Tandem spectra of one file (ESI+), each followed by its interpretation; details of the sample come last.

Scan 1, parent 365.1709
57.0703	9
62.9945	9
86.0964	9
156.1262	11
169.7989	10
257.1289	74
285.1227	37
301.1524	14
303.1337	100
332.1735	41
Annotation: Small ions: 86.0964 C5H12N+, 57.0703 C4H9+. Candidate ion formulas, none certain: C18H25N2O6+ 0.35. Observed at 4.0 min.

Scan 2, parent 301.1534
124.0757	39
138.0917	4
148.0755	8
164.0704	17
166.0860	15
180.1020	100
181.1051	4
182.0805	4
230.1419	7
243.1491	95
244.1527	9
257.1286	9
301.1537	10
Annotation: Best ion formula, uncertain: C17H21N2O3+. Possibly formed in the source. Confidence 0.64. Observed at 4.1 min.
Peaks: 301.1537 = C17H21N2O3+ precursor | 257.1286 = C15H17N2O2+ | 243.1491 = C15H19N2O+ | 180.1020 = C10H14NO2+ | 166.0860 = C9H12NO2+ | 164.0704 = C9H10NO2+ | 148.0755 = C9H10NO+ | 138.0917 = C8H12NO+ | 124.0757 = C7H10NO+

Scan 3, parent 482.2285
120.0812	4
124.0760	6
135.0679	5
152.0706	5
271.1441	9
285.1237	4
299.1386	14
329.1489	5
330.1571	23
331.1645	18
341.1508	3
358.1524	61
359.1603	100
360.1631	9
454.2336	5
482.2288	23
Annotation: Ion C26H32N3O6+, likely [M+H]+ of C26H31N3O6; structure open. Likely class: Tetrapyrroles and derivatives. Confidence 0.79. Observed at 4.1 min.
Peaks: 482.2288 = C26H32N3O6+ precursor | 454.2336 = C25H32N3O5+ | 359.1603 = C19H23N2O5+ | 358.1524 = C19H22N2O5+• | 331.1645 = C18H23N2O4+ | 330.1571 = C18H22N2O4+• | 329.1489 = C18H21N2O4+ | 299.1386 = C17H19N2O3+ | 271.1441 = C16H19N2O2+ | 152.0706 = C8H10NO2+ | 124.0760 = C7H10NO+

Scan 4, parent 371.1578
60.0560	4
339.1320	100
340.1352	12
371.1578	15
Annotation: Best ion formula, uncertain: C18H24N2NaO5+. Confidence 0.61. Observed at 4.1 min.
Peaks: 371.1578 = C18H24N2NaO5+ precursor | 339.1320 = C17H20N2NaO4+

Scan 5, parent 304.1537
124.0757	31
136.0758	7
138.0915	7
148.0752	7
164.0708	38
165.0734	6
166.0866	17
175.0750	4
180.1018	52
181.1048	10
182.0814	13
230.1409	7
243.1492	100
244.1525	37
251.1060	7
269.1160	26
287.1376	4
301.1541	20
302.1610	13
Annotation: Mass differences fit H2O + NH3 to 269.1160. Small ions: 166.0866 C9H12NO2+, 138.0915 C8H12NO+, 136.0758 C8H10NO+, 124.0757 C7H10NO+. Observed at 4.1 min.

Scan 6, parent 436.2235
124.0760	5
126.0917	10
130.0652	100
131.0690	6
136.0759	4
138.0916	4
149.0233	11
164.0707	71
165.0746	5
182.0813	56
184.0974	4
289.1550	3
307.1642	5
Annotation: Best ion formula, uncertain: C25H30N3O4+. Confidence 0.66. Observed at 4.1 min.
Peaks: 307.1642 = C16H23N2O4+ | 182.0813 = C9H12NO3+ | 164.0707 = C9H10NO2+ | 149.0233 = C8H5O3+ | 130.0652 = C9H8N+ | 126.0917 = C7H12NO+ | 124.0760 = C7H10NO+

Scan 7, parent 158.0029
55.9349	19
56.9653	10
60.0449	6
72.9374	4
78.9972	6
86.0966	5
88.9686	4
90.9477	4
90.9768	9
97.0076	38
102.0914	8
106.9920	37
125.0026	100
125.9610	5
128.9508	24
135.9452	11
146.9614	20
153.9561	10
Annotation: No confident match or formula. Observed at 4.1 min.

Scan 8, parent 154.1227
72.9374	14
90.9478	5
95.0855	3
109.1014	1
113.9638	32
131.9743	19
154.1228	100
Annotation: The ion is C9H16NO+. Observed at 4.2 min.

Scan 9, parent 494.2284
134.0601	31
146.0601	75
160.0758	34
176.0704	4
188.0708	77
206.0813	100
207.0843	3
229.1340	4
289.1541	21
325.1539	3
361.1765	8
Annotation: Best ion formula, uncertain: C27H32N3O6+. Confidence 0.87. Observed at 4.2 min.
Peaks: 361.1765 = C19H25N2O5+ | 289.1541 = C16H21N2O3+ | 206.0813 = C11H12NO3+ | 188.0708 = C11H10NO2+ | 160.0758 = C10H10NO+ | 146.0601 = C9H8NO+ | 134.0601 = C8H8NO+

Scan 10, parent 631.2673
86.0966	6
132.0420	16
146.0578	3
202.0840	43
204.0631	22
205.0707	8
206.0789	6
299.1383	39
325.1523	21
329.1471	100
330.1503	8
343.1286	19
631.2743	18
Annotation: Small ions: 86.0966 C5H12N+. Candidate ion formulas, none certain: C32H43N2O9S+ 0.20. Observed at 4.2 min.

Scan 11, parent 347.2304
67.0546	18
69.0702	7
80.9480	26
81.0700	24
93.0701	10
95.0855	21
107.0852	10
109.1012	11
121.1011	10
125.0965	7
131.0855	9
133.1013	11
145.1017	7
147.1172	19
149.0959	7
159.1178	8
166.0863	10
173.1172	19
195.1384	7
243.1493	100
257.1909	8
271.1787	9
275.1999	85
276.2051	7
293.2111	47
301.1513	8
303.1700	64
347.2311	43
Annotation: Small ions: 173.1172 C9H17O3+, 149.0959 C10H13O+, 147.1172 C11H15+, 145.1017 C11H13+, 133.1013 C10H13+, 131.0855 C10H11+, 125.0965 C8H13O+, 121.1011 C9H13+, 109.1012 C8H13+, 107.0852 C8H11+, 95.0855 C7H11+, 93.0701 C7H9+, 81.0700 C6H9+, 69.0702 C5H9+, 67.0546 C5H7+. Observed at 4.2 min.

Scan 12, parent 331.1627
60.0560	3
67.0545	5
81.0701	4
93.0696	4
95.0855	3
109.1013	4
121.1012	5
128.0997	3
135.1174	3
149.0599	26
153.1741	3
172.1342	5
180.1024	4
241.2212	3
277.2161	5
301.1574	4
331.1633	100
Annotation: Small ions: 135.1174 C10H15+, 121.1012 C9H13+, 109.1013 C8H13+, 95.0855 C7H11+, 93.0696 C7H9+, 81.0701 C6H9+, 67.0545 C5H7+. Observed at 4.2 min.

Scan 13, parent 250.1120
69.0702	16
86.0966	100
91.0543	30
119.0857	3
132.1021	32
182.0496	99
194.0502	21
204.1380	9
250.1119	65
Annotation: Ion C11H16N5S+, likely [M+H]+ of C11H15N5S; structure open. A better scan would help confirm this. Confidence 0.79. Observed at 4.2 min.
Peaks: 250.1119 = C11H16N5S+ precursor | 194.0502 = C7H8N5S+ | 182.0496 = C6H8N5S+ | 91.0543 = C7H7+ | 86.0966 = C5H12N+ | 69.0702 = C5H9+
Candidates for C11H15N5S [M+H]+, with the chance of each: N-(3-methylbut-2-enyl)-2-methylsulfanyl-7H-purin-6-amine, CSc1nc(NCC=C(C)C)c2[nH]cnc2n1 (0.43) | not listed (0.57)

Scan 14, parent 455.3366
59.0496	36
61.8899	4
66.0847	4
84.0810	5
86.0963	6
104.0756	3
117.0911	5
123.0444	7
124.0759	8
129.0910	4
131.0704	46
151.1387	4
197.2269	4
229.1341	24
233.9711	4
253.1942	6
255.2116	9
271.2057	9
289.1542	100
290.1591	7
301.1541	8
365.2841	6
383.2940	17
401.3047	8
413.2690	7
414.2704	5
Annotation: Small ions: 131.0704 C6H11O3+, 124.0759 C7H10NO+, 123.0444 C7H7O2+, 86.0963 C5H12N+, 84.0810 C5H10N+, 59.0496 C3H7O+. Observed at 4.2 min.

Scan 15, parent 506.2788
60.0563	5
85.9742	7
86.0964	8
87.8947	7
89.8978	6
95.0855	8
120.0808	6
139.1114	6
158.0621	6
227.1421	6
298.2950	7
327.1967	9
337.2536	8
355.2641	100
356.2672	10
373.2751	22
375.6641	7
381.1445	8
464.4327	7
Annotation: Best ion formula, uncertain: C24H44NO8S+. A better scan would help confirm this. Observed at 4.3 min.

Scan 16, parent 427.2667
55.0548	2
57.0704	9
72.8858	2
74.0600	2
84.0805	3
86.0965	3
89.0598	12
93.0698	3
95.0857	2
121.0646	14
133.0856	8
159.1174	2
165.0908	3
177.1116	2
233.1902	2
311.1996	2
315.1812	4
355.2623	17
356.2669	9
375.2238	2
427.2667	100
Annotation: Small ions: 159.1174 C12H15+, 133.0856 C6H13O3+, 121.0646 C8H9O+, 95.0857 C7H11+, 93.0698 C7H9+, 89.0598 C4H9O2+, 86.0965 C5H12N+, 84.0805 C5H10N+, 74.0600 C3H8NO+, 57.0704 C4H9+, 55.0548 C4H7+. Possible markers: 133.0856 (polyethylene glycol unit), 89.0598 (polyethylene glycol unit), 86.0965 (leucine or isoleucine immonium). Observed at 4.3 min.

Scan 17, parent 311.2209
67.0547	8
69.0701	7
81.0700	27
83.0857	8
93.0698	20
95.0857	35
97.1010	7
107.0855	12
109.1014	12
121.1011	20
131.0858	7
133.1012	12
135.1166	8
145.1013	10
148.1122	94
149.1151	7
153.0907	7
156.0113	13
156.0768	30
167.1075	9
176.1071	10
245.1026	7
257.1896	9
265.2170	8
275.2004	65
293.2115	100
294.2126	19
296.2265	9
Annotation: Ion C18H31O4+, likely [M+H]+ of C18H30O4; structure open. Confidence 0.72. Observed at 4.3 min.
Peaks: 293.2115 = C18H29O3+ | 275.2004 = C18H27O2+ | 265.2170 = C17H29O2+ | 257.1896 = C18H25O+ | 167.1075 = C10H15O2+ | 153.0907 = C9H13O2+ | 145.1013 = C11H13+ | 135.1166 = C10H15+ | 133.1012 = C10H13+ | 131.0858 = C10H11+ | 121.1011 = C9H13+ | 109.1014 = C8H13+ | 107.0855 = C8H11+ | 97.1010 = C7H13+ | 95.0857 = C7H11+ | 93.0698 = C7H9+ | 83.0857 = C6H11+ | 81.0700 = C6H9+ | 69.0701 = C5H9+ | 67.0547 = C5H7+

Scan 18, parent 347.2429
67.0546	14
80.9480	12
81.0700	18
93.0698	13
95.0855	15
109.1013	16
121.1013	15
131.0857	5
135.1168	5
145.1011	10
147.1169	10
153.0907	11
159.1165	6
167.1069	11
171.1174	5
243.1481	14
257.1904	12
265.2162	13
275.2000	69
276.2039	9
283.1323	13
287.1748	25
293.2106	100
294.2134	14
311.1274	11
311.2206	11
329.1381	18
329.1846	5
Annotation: Ion C18H35O6+, likely [M+H]+ of C18H34O6; structure open. Likely class: Fatty Acyls. Confidence 0.96. Observed at 4.3 min.
Peaks: 311.2206 = C18H31O4+ | 293.2106 = C18H29O3+ | 275.2000 = C18H27O2+ | 265.2162 = C17H29O2+ | 257.1904 = C18H25O+ | 171.1174 = C13H15+ | 167.1069 = C10H15O2+ | 159.1165 = C12H15+ | 153.0907 = C9H13O2+ | 147.1169 = C11H15+ | 145.1011 = C11H13+ | 135.1168 = C10H15+ | 131.0857 = C10H11+ | 121.1013 = C9H13+ | 109.1013 = C8H13+ | 95.0855 = C7H11+ | 93.0698 = C7H9+ | 81.0700 = C6H9+ | 67.0546 = C5H7+
Candidates for C18H34O6 [M+H]+, with the chance of each: Phloionic acid, O=C(O)CCCCCCCC(O)C(O)CCCCCCCC(=O)O (0.30) | not listed (0.70)

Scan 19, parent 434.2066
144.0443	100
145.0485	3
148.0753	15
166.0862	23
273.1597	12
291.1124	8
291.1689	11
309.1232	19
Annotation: Ion C25H28N3O4+, likely [M+H]+ of C25H27N3O4; structure open. Confidence 0.79. Observed at 4.4 min.
Peaks: 309.1232 = C18H17N2O3+ | 291.1124 = C18H15N2O2+ | 273.1597 = C16H21N2O2+ | 166.0862 = C9H12NO2+ | 148.0753 = C9H10NO+ | 144.0443 = C9H6NO+

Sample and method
Sample origin: Homo sapiens
MS platform: Q Exactive
Study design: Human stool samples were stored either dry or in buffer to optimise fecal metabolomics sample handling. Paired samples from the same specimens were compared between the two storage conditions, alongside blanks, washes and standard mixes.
Material: stool
Method: C18 RP UHPLC positive, Q Exactive
Treatment: stored in buffer
Project: Neurogerm Core buffer-stored samples.
Keywords: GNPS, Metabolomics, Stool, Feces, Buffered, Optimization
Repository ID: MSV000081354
